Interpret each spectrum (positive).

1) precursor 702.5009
    ion 227.200: 100 [C14H27O2+]
    ion 702.501: 84 [C34H72NO13+ (precursor)]
    ion 228.203: 15
    ion 685.473: 12 [C34H69O13+ (loss of NH3)]
    ion 133.085: 7 [C6H13O3+]
    ion 89.059: 6 [C4H9O2+]
    ion 686.476: 5
    ion 177.112: 4 [C8H17O4+]
Annotation?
Likely CCCCCCCCCCCC(=O)OCCOCCOCCOCCOCCOCCOCCOCCOCCOCCOCCO or a close isomer (C34H68O13, [M+NH4]+). RT 6.2 min.
Possible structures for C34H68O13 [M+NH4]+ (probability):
- CCCCCCCCCCCC(=O)OCCOCCOCCOCCOCCOCCOCCOCCOCCOCCOCCO, p=75%
- other, p=25%

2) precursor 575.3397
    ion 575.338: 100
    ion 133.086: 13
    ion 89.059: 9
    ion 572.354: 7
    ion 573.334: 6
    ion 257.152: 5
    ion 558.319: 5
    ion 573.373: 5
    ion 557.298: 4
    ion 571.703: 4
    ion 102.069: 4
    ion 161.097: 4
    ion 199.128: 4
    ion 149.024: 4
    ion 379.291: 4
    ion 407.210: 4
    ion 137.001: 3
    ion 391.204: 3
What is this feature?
Tentative composition C29H51O11+. This scan alone may not settle the call. RT 6.1 min.

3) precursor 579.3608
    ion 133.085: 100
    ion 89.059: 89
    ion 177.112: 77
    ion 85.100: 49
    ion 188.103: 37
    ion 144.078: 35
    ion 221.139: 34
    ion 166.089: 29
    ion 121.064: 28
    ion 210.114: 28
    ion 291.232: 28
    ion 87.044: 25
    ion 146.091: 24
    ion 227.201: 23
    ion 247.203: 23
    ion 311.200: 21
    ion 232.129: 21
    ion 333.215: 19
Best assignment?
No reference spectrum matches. Formula: undetermined. Fragments with one fitting formula: 146.091 C5H12N3O2+, 89.059 C4H9O2+, 87.044 C4H7O2+, 85.100 C6H13+. RT 6.2 min.

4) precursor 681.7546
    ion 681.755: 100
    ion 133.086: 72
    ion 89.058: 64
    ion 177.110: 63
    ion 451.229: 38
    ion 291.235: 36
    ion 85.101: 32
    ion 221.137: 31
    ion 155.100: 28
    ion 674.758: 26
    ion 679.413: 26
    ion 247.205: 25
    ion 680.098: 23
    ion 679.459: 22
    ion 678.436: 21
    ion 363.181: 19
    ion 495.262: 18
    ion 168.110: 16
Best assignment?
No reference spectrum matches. Formula: undetermined. Fragments with one fitting formula: 133.086 C6H13O3+, 85.101 C6H13+. RT 6.1 min.

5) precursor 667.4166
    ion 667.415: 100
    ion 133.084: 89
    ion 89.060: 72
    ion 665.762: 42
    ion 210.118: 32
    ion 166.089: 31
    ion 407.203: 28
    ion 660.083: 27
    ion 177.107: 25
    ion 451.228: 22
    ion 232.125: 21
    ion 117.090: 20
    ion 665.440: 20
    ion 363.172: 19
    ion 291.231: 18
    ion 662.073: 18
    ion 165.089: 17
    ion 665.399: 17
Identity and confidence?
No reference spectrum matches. Formula: undetermined. Fragments with one fitting formula: 89.060 C4H9O2+. RT 6.1 min.

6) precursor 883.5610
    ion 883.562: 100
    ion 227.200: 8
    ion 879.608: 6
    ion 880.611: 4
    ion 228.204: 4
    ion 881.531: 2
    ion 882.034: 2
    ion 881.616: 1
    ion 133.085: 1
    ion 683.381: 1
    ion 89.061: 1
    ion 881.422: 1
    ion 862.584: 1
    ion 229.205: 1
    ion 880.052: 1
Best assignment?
Tentatively CCCCCCCCCCCC(=O)OCCOCCOCCOCCOCCOCCOCCOCCOCCOCCOCCOCCOCCOCCOCCO or a related isomer (C42H84O17, [M+Na]+). RT 6.2 min.

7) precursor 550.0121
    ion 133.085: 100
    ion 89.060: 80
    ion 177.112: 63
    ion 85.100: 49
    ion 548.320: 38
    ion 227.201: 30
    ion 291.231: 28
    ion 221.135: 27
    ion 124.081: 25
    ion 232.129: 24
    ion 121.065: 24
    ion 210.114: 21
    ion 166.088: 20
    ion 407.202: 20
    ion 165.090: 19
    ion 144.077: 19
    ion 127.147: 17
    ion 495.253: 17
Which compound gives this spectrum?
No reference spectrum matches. Formula: undetermined. Fragments with one fitting formula: 127.147 C9H19+, 121.065 C8H9O+, 89.060 C4H9O2+, 85.100 C6H13+. RT 6.2 min.

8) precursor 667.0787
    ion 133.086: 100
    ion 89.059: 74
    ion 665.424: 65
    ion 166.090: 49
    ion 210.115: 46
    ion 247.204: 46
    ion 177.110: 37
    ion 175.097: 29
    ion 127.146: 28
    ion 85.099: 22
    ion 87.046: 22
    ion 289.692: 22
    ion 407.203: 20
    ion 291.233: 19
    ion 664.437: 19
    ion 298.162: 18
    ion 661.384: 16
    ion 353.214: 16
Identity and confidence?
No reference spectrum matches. Formula: undetermined. Fragments with one fitting formula: 133.086 C6H13O3+, 89.059 C4H9O2+. RT 6.1 min.

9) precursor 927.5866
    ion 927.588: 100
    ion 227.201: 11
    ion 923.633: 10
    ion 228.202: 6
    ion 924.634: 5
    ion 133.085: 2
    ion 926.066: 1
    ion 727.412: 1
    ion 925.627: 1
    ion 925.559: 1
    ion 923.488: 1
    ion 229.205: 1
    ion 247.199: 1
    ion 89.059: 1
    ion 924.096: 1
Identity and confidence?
Tentative composition C44H88NaO18+. This scan alone may not settle the call. RT 6.2 min.

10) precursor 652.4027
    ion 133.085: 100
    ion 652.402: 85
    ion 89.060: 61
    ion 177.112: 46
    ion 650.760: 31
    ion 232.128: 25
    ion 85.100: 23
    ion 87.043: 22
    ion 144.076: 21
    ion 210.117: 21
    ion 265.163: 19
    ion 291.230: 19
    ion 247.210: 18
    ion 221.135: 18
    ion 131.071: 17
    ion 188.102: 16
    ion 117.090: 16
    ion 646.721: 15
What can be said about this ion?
Tentative composition C35H58NO10+. This spectrum alone may not be enough to confirm it. RT 6.1 min.

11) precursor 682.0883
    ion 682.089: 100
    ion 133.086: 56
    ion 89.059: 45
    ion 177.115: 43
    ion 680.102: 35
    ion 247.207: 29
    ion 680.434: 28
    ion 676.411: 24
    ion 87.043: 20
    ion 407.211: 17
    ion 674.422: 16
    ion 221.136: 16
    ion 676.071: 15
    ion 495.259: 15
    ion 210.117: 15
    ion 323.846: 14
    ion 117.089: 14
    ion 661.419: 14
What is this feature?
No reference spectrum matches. Formula: undetermined. Fragments with one fitting formula: 133.086 C6H13O3+, 89.059 C4H9O2+, 87.043 C4H7O2+. RT 6.1 min.

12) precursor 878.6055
    ion 227.200: 100 [C14H27O2+]
    ion 878.605: 56 [C42H88NO17+ (precursor)]
    ion 228.203: 19
    ion 133.085: 12 [C6H13O3+]
    ion 89.059: 7 [C4H9O2+]
What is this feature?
Likely CCCCCCCCCCCC(=O)OCCOCCOCCOCCOCCOCCOCCOCCOCCOCCOCCOCCOCCOCCOCCO or a close isomer (C42H84O17, [M+NH4]+). Likely class: Fatty Acyls. RT 6.2 min.
Possible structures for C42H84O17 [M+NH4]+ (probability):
- CCCCCCCCCCCC(=O)OCCOCCOCCOCCOCCOCCOCCOCCOCCOCCOCCOCCOCCOCCOCCO, p=76%
- other, p=24%

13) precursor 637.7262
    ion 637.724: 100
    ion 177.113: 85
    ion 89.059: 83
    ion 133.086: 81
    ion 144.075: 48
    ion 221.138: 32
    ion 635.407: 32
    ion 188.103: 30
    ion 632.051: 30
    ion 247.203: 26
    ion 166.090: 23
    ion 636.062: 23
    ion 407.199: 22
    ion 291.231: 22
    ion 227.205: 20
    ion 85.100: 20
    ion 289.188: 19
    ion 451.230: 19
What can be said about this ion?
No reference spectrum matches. Formula: undetermined. Fragments with one fitting formula: 89.059 C4H9O2+. RT 6.1 min.

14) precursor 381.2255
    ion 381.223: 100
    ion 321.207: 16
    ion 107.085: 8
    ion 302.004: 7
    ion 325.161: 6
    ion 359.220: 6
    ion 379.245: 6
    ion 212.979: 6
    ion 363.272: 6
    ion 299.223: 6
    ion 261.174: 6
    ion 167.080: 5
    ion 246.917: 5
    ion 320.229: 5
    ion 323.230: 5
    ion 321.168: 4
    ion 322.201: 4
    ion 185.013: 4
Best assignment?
Tentative composition C19H34NaO6+. This scan alone may not settle the call. RT 6.1 min.

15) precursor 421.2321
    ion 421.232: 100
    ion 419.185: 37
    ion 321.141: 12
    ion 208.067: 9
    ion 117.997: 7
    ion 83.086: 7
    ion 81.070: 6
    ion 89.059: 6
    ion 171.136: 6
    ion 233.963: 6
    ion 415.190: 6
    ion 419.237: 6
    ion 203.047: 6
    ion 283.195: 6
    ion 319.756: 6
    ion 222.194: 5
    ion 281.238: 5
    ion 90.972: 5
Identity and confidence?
Tentative composition C18H39NaO7P+. RT 6.1 min.

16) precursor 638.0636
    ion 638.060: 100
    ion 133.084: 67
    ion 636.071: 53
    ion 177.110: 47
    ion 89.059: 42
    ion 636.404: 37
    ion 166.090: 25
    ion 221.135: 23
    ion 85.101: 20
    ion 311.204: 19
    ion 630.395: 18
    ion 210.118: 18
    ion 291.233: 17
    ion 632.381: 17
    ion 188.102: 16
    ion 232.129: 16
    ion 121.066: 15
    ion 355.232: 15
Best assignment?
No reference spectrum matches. Formula: undetermined. Fragments with one fitting formula: 89.059 C4H9O2+, 85.101 C6H13+. RT 6.1 min.

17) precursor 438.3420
    ion 227.199: 100 [C14H27O2+]
    ion 228.203: 20
    ion 421.318: 15
    ion 438.344: 4 [C22H48NO7+ (precursor)]
Identity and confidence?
Likely CCCCCCCCCCCC(=O)OCCOCCOCCOCCOCCO or a close isomer (C22H44O7, [M+NH4]+). RT 6.3 min.
Possible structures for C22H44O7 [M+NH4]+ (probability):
- CCCCCCCCCCCC(=O)OCCOCCOCCOCCOCCO, p=75%
- other, p=25%

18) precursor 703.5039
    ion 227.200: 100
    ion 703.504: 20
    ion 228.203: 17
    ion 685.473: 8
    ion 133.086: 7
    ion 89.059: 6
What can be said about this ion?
Ion C34H72NO13+, likely [M+NH4]+ of C34H68O13; structure open. What was isolated is the M+1 isotope of that ion. RT 6.2 min.

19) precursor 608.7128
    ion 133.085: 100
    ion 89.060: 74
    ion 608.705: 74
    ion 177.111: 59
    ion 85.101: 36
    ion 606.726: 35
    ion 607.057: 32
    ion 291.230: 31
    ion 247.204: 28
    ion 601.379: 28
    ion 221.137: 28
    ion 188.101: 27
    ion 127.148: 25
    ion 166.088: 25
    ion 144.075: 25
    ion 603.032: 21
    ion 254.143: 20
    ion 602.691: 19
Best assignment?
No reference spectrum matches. Formula: undetermined. Fragments with one fitting formula: 144.075 C5H10N3O2+, 127.148 C9H19+, 89.060 C4H9O2+, 85.101 C6H13+. RT 6.1 min.

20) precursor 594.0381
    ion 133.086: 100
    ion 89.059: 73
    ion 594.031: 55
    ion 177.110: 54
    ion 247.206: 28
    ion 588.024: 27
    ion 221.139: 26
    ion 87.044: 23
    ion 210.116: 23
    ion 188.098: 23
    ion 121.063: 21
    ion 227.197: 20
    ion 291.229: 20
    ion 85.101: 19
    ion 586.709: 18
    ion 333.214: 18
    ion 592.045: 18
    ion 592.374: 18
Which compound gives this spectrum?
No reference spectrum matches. Formula: undetermined. Fragments with one fitting formula: 133.086 C6H13O3+, 89.059 C4H9O2+, 87.044 C4H7O2+, 85.101 C6H13+. RT 6.1 min.

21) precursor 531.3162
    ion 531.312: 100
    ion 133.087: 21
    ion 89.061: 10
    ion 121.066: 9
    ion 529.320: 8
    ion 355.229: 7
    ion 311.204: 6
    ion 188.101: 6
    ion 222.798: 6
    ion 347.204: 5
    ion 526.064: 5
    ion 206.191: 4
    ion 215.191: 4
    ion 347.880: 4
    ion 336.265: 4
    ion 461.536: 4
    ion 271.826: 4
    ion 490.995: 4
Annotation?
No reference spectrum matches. Formula: undetermined. Fragments with one fitting formula: 133.087 C6H13O3+. RT 6.1 min.

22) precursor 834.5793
    ion 834.579: 100 [C40H84NO16+ (precursor)]
    ion 227.200: 94 [C14H27O2+]
    ion 228.203: 14
    ion 133.086: 8 [C6H13O3+]
    ion 817.553: 6 [C40H81O16+ (loss of NH3)]
    ion 89.060: 5 [C4H9O2+]
What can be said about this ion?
Likely CCCCCCCCCCCC(=O)OCCOCCOCCOCCOCCOCCOCCOCCOCCOCCOCCOCCOCCOCCO or a close isomer (C40H80O16, [M+NH4]+). RT 6.2 min.
Possible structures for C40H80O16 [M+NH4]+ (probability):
- CCCCCCCCCCCC(=O)OCCOCCOCCOCCOCCOCCOCCOCCOCCOCCOCCOCCOCCOCCO, p=76%
- other, p=24%

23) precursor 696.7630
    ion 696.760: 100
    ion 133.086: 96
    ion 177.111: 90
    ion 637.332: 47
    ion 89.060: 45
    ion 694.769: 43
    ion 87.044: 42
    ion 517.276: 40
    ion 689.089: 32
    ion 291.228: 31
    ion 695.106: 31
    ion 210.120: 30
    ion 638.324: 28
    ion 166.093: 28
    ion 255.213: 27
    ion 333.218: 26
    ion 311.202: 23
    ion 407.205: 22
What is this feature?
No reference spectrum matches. Formula: undetermined. Fragments with one fitting formula: 89.060 C4H9O2+, 87.044 C4H7O2+. RT 6.1 min.

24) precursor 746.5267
    ion 227.200: 100 [C14H27O2+]
    ion 746.527: 55 [C36H76NO14+ (precursor)]
    ion 228.203: 15
    ion 133.084: 7
    ion 89.060: 6 [C4H9O2+]
    ion 729.499: 6 [C36H73O14+ (loss of NH3)]
Identity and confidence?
Likely CCCCCCCCCCCC(=O)OCCOCCOCCOCCOCCOCCOCCOCCOCCOCCOCCOCCO or a close isomer (C36H72O14, [M+NH4]+). RT 6.2 min.
Possible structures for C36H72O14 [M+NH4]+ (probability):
- CCCCCCCCCCCC(=O)OCCOCCOCCOCCOCCOCCOCCOCCOCCOCCOCCOCCO, p=72%
- other, p=28%

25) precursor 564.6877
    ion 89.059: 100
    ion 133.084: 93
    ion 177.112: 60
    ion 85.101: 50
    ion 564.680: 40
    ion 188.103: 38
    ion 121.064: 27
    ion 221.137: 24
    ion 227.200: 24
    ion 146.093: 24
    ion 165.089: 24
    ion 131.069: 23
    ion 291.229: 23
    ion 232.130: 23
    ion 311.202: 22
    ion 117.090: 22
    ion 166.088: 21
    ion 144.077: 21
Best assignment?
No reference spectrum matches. Formula: undetermined. Fragments with one fitting formula: 89.059 C4H9O2+, 85.101 C6H13+. RT 6.2 min.

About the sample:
Organism: Homo sapiens
Acquired on: maXis
Preparation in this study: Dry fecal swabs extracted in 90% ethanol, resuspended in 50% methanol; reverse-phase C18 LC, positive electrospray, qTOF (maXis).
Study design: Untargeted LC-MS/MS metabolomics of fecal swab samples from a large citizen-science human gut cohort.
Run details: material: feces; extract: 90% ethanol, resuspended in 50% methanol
Project: AmericanGut3K dataset
MassIVE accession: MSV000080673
